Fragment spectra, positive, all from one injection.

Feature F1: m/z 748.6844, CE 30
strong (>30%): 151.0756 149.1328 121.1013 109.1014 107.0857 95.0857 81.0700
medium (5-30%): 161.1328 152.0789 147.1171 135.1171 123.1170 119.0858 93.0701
Candidate ion formulas, none certain: C47H90NO5+, score 0.39. By mass alone: 161.1328 C12H17+, 151.0756 C9H11O2+, 149.1328 C11H17+, 147.1171 C11H15+, 119.0858 C9H11+, 109.1014 C8H13+, 107.0857 C8H11+, 95.0857 C7H11+, 93.0701 C7H9+, 81.0700 C6H9+. The spectrum may be mixed. tR 433 s.

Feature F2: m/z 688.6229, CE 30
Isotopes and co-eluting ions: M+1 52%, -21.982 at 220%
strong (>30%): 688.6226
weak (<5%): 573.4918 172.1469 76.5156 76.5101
Ion formula C42H83NNaO4+; adduct and structure open. This ion alone may not settle the call. tR 455 s.

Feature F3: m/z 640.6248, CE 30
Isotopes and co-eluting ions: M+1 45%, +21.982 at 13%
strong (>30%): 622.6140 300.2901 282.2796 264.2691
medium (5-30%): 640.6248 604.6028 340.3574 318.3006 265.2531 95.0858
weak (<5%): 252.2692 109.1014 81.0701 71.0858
Likely the lipid Cer 40:0;O3 (C40H81NO4, [M+H]+). tR 434 s.
Peak assignments: 81.0701 C6H9+; 95.0858 C7H11+; 264.2691 C18H34N+; 265.2531 C18H33O+; 282.2796 C18H36NO+; 300.2901 C18H38NO2+; 318.3006 C18H40NO3+; 340.3574 C22H46NO+; 604.6028 C40H78NO2+; 622.6140 C40H80NO3+; 640.6248 precursor

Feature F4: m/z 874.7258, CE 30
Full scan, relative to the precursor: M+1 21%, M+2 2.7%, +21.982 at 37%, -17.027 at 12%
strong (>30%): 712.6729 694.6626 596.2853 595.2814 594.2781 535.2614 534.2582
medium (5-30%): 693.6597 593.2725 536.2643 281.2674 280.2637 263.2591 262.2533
Losses from the precursor: C6H10O5 to 712.6729, C6H12O6 to 694.6626. tR 443 s.

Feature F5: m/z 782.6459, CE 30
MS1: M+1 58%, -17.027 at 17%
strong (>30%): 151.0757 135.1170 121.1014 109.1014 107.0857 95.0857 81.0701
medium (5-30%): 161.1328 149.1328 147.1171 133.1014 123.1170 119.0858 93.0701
Tentative composition C53H84NO3+. tR 433 s.
Peak assignments: 81.0701 C6H9+; 93.0701 C7H9+; 95.0857 C7H11+; 107.0857 C8H11+; 109.1014 C8H13+; 119.0858 C9H11+; 133.1014 C10H13+; 147.1171 C11H15+; 149.1328 C11H17+; 151.0757 C9H11O2+; 161.1328 C12H17+
Chance of each structure for C53H80O3 [M+NH4]+: 0.14 CC(C)=CCCC(C)=CCCC(C)=CCCC(C)=CCCC(C)=CCCC(C)=CCCC(C)=CCCC(C)=CC(O)CC(C)=CCC1=CC(=O)C(C)=C(C)C1=O; 0.86 something else

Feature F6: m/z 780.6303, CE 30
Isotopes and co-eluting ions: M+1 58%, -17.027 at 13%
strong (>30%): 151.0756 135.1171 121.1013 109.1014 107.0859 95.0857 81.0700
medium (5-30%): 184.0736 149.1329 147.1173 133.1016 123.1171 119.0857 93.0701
By mass alone: 151.0756 C9H11O2+, 149.1329 C11H17+, 147.1173 C11H15+, 133.1016 C10H13+, 119.0857 C9H11+, 109.1014 C8H13+, 107.0859 C8H11+, 95.0857 C7H11+, 93.0701 C7H9+, 81.0700 C6H9+. tR 456 s.

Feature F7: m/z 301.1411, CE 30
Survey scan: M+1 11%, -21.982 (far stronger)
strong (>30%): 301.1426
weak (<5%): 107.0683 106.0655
Ion formula C16H22NaO4+; adduct and structure open. This ion alone may not settle the call. tR 438 s.

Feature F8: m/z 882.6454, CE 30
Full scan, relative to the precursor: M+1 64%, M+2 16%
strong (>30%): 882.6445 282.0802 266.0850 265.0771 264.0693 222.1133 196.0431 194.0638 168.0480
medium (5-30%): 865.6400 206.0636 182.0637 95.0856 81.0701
By mass alone: 95.0856 C7H11+, 81.0701 C6H9+. tR 438 s.

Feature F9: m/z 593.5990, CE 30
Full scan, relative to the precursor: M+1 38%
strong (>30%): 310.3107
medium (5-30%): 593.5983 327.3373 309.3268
Likely CCCCCCCCCCCCCCCCCC(=O)NCCNC(=O)CCCCCCCCCCCCCCCCC or a close isomer (C38H76N2O2, [M+H]+). Likely class: Fatty Acyls. tR 430 s.
Peak assignments: 309.3268 C20H41N2+; 310.3107 C20H40NO+; 327.3373 C20H43N2O+; 593.5983 precursor
Chance of each structure for C38H76N2O2 [M+H]+: 0.75 CCCCCCCCCCCCCCCCCC(=O)NCCNC(=O)CCCCCCCCCCCCCCCCC; 0.25 something else

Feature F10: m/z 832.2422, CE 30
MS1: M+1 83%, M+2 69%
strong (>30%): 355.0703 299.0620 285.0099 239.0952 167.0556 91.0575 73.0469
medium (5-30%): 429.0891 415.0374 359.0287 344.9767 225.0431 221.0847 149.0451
Likely siloxane background ion. tR 445 s.

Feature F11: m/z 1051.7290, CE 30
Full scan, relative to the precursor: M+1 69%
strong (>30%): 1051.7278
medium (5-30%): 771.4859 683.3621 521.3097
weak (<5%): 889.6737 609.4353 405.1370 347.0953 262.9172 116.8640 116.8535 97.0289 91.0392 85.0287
By mass alone: 97.0289 C5H5O2+, 91.0392 C3H7O3+, 85.0287 C4H5O2+. tR 451 s.

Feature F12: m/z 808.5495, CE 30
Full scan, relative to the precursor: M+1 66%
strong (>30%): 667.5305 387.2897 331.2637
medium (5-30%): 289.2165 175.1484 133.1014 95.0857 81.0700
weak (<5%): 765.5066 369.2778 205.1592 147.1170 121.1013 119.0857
Tentative composition C45H79NO9P+. Likely class: Glycerophospholipids. tR 447 s.
Peak assignments: 81.0700 C6H9+; 95.0857 C7H11+; 119.0857 C9H11+; 133.1014 C10H13+; 175.1484 C13H19+; 289.2165 C19H29O2+; 331.2637 C22H35O2+; 369.2778 C18H42O5P+; 387.2897 C25H39O3+; 667.5305 C43H71O5+; 765.5066 C43H74O9P+

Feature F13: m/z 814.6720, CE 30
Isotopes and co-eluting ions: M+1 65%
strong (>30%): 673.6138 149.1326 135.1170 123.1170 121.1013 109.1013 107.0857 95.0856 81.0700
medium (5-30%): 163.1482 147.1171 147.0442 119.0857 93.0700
By mass alone: 163.1482 C12H19+, 149.1326 C11H17+, 147.1171 C11H15+, 119.0857 C9H11+, 109.1013 C8H13+, 107.0857 C8H11+, 95.0856 C7H11+, 93.0700 C7H9+, 81.0700 C6H9+. tR 444 s.

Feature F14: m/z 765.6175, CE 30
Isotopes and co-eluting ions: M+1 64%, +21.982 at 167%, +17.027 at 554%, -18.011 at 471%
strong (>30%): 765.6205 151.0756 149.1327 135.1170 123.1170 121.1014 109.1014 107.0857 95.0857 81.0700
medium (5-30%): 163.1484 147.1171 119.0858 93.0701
By mass alone: 163.1484 C12H19+, 151.0756 C9H11O2+, 149.1327 C11H17+, 147.1171 C11H15+, 119.0858 C9H11+, 109.1014 C8H13+, 107.0857 C8H11+, 95.0857 C7H11+, 93.0701 C7H9+, 81.0700 C6H9+. tR 433 s.

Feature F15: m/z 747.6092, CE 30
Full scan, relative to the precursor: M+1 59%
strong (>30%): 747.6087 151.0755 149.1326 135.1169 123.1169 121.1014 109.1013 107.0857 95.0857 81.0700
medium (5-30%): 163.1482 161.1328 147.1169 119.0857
Candidate ion formulas, none certain: C53H79O2+, score 0.75; C41H83N2O9+, score 0.09. The first would be C53H78O2 as [M+H]+. Under C53H79O2+: peaks explained: 163.1482 C12H19+, 161.1328 C12H17+, 151.0755 C9H11O2+, 149.1326 C11H17+, 147.1169 C11H15+, 119.0857 C9H11+, 109.1013 C8H13+, 107.0857 C8H11+, 95.0857 C7H11+, 81.0700 C6H9+. tR 432 s.

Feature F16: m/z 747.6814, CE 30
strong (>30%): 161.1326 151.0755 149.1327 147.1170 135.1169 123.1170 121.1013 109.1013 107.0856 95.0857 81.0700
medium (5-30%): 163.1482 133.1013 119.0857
Candidate ion formulas, none certain: C43H91N2O7+, score 0.20. By mass alone: 163.1482 C12H19+, 161.1326 C12H17+, 151.0755 C9H11O2+, 149.1327 C11H17+, 147.1170 C11H15+, 133.1013 C10H13+, 119.0857 C9H11+, 109.1013 C8H13+, 107.0856 C8H11+, 95.0857 C7H11+, 81.0700 C6H9+. The spectrum may be mixed. tR 432 s.

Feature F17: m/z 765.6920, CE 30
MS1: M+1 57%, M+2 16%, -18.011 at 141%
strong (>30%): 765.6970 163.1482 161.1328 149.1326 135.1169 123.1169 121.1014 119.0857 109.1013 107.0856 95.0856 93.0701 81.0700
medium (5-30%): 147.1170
By mass alone: 163.1482 C12H19+, 161.1328 C12H17+, 149.1326 C11H17+, 147.1170 C11H15+, 119.0857 C9H11+, 109.1013 C8H13+, 107.0856 C8H11+, 95.0856 C7H11+, 93.0701 C7H9+, 81.0700 C6H9+. tR 431 s.

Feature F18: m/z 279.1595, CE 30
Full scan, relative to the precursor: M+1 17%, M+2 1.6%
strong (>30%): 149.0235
Tentatively Dibutyl phthalate, CCCCOC(=O)c1ccccc1C(=O)OCCCC or a related isomer (C16H22O4, [M+H]+). Likely class: Benzene and substituted derivatives. tR 428 s.
Peak assignments: 149.0235 C8H5O3+
Chance of each structure for C16H22O4 [M+H]+: 0.47 Dibutyl phthalate, CCCCOC(=O)c1ccccc1C(=O)OCCCC; 0.06 Diisobutyl phthalate, CC(C)COC(=O)c1ccccc1C(=O)OCC(C)C; 0.05 Octyl hydrogen phthalate, CCCCCCCCOC(=O)c1ccccc1C(=O)O; 0.42 something else

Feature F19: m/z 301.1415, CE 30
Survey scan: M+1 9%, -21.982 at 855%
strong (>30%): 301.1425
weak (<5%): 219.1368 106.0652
Ion formula C16H22NaO4+; adduct and structure open. This ion alone may not settle the call. tR 435 s.

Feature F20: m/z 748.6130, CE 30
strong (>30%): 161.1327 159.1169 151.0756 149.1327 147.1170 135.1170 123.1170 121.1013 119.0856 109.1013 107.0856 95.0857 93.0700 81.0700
Candidate ion formulas, none certain: C42H86NO7S+, score 0.14. By mass alone: 161.1327 C12H17+, 159.1169 C12H15+, 151.0756 C9H11O2+, 149.1327 C11H17+, 147.1170 C11H15+, 119.0856 C9H11+, 109.1013 C8H13+, 107.0856 C8H11+, 95.0857 C7H11+, 93.0700 C7H9+, 81.0700 C6H9+. The spectrum may be mixed. tR 429 s.

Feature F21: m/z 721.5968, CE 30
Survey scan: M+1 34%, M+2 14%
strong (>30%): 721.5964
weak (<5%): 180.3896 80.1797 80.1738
Ion formula C42H82NaO7+; adduct and structure open. This ion alone may not settle the call. tR 452 s.

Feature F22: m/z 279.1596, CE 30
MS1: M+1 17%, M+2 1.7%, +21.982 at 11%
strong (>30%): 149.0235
Tentatively Dibutyl phthalate, CCCCOC(=O)c1ccccc1C(=O)OCCCC or a related isomer (C16H22O4, [M+H]+). Likely class: Benzene and substituted derivatives. tR 441 s.
Peak assignments: 149.0235 C8H5O3+
Chance of each structure for C16H22O4 [M+H]+: 0.47 Dibutyl phthalate, CCCCOC(=O)c1ccccc1C(=O)OCCCC; 0.05 Octyl hydrogen phthalate, CCCCCCCCOC(=O)c1ccccc1C(=O)O; 0.05 Diisobutyl phthalate, CC(C)COC(=O)c1ccccc1C(=O)OCC(C)C; 0.43 something else

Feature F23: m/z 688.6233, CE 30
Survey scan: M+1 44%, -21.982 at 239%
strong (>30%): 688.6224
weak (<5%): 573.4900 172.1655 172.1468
Ion formula C42H83NNaO4+; adduct and structure open. This ion alone may not settle the call. tR 453 s.

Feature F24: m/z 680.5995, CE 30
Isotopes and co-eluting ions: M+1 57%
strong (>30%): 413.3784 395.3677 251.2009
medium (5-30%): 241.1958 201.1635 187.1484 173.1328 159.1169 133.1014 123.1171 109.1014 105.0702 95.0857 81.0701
Tentative composition C45H78NO3+. tR 453 s.
Peak assignments: 81.0701 C6H9+; 95.0857 C7H11+; 105.0702 C8H9+; 109.1014 C8H13+; 133.1014 C10H13+; 159.1169 C12H15+; 173.1328 C13H17+; 187.1484 C14H19+; 201.1635 C15H21+; 241.1958 C18H25+; 251.2009 C16H27O2+; 395.3677 C29H47+; 413.3784 C29H49O+

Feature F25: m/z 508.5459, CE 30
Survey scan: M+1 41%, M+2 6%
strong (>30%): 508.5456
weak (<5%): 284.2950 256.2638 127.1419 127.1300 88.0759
Tentatively N-octadecylhexadecanamide, CCCCCCCCCCCCCCCCCCNC(=O)CCCCCCCCCCCCCCC or a related isomer (C34H69NO, [M+H]+). tR 444 s.
Peak assignments: 88.0759 C4H10NO+; 256.2638 C16H34NO+; 284.2950 C18H38NO+; 508.5456 precursor
Chance of each structure for C34H69NO [M+H]+: 0.56 N-octadecylhexadecanamide, CCCCCCCCCCCCCCCCCCNC(=O)CCCCCCCCCCCCCCC; 0.08 N-hexadecyloctadecanamide, CCCCCCCCCCCCCCCCCC(=O)NCCCCCCCCCCCCCCCC; 0.36 something else

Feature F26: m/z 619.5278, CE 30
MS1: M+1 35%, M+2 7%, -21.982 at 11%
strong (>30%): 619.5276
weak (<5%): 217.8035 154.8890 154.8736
Ion formula C37H72NaO5+; adduct and structure open. This ion alone may not settle the call. tR 449 s.

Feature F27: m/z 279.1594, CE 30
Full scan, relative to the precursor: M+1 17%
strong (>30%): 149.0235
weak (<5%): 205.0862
Tentatively Dibutyl phthalate, CCCCOC(=O)c1ccccc1C(=O)OCCCC or a related isomer (C16H22O4, [M+H]+). Likely class: Benzene and substituted derivatives. tR 444 s.
Peak assignments: 149.0235 C8H5O3+
Chance of each structure for C16H22O4 [M+H]+: 0.48 Dibutyl phthalate, CCCCOC(=O)c1ccccc1C(=O)OCCCC; 0.07 Diisobutyl phthalate, CC(C)COC(=O)c1ccccc1C(=O)OCC(C)C; 0.06 Octyl hydrogen phthalate, CCCCCCCCOC(=O)c1ccccc1C(=O)O; 0.39 something else

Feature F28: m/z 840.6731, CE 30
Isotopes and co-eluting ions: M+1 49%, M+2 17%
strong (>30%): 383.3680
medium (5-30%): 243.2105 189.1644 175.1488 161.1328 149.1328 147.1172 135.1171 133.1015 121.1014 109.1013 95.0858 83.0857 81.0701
Likely formula C52H86O7 ([M+NH4]+, ion C52H90NO7+). Likely class: Steroids and steroid derivatives. tR 433 s.
Peak assignments: 81.0701 C6H9+; 83.0857 C6H11+; 95.0858 C7H11+; 109.1013 C8H13+; 133.1015 C10H13+; 147.1172 C11H15+; 149.1328 C11H17+; 161.1328 C12H17+; 175.1488 C13H19+; 189.1644 C14H21+; 243.2105 C18H27+; 383.3680 C28H47+
Chance of each structure for C52H86O7 [M+NH4]+: 0.15 CCCCCC=CCC=CCC=CCCCCC(=O)OCC1OC(OC2CCC3(C)C(=CCC4C3CCC3(C)C(C(C)CCC(C)C(C)C)CCC43)C2)C(O)C(O)C1O (in silico); 0.85 something else

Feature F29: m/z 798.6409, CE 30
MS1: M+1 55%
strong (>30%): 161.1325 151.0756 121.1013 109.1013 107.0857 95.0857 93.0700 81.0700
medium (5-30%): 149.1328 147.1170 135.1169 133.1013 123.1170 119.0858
By mass alone: 161.1325 C12H17+, 151.0756 C9H11O2+, 149.1328 C11H17+, 147.1170 C11H15+, 133.1013 C10H13+, 119.0858 C9H11+, 109.1013 C8H13+, 107.0857 C8H11+, 95.0857 C7H11+, 93.0700 C7H9+, 81.0700 C6H9+. tR 428 s.

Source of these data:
Organism or sample type: Arabidopsis thaliana
Mass spectrometer: Thermo Q Exactive HF hybrid Orbitrap
Method: lipidomics, CSH C18, positive mode
Material: plant tissue
Title: Arabidopsis Nit1 knockout metabolomics
